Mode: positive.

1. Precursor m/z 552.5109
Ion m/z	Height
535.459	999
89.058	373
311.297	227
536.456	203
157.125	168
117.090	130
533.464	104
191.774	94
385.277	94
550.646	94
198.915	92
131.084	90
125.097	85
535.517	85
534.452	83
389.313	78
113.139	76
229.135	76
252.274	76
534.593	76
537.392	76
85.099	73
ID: Fragments with one fitting formula: 125.097 C8H13O+. Elutes at 512 s.

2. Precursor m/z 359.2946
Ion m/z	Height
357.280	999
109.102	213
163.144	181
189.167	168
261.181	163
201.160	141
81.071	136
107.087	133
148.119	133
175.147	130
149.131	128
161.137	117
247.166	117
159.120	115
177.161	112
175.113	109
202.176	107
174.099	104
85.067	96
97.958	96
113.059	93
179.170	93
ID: Unknown. Elutes at 486 s.

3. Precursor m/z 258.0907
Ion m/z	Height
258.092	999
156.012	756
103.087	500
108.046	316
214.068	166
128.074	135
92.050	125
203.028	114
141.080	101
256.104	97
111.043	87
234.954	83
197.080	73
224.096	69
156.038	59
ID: Fragments with one fitting formula: 103.087 C4H11N2O+, 92.050 C6H6N+. Elutes at 49 s.

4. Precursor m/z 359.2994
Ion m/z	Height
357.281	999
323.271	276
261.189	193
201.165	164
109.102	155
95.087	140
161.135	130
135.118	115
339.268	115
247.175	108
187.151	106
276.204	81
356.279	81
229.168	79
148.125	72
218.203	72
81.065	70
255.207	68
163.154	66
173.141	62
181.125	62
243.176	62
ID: Fragments with one fitting formula: 109.102 C8H13+. Elutes at 485 s.

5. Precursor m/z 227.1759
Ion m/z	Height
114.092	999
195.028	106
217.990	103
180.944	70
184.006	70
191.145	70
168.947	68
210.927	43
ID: Best ion formula, uncertain: C12H23N2O2+. Elutes at 90 s.
Peak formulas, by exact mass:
m/z 114.092 C6H12NO+ loss of C6H11NO

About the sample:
Species: Homo sapiens
Instrument: maXis
Study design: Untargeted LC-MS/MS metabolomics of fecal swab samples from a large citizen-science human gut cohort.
Material: feces
Clinical group: healthy
Extract: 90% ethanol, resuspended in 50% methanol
Project: AmericanGut3K dataset
MassIVE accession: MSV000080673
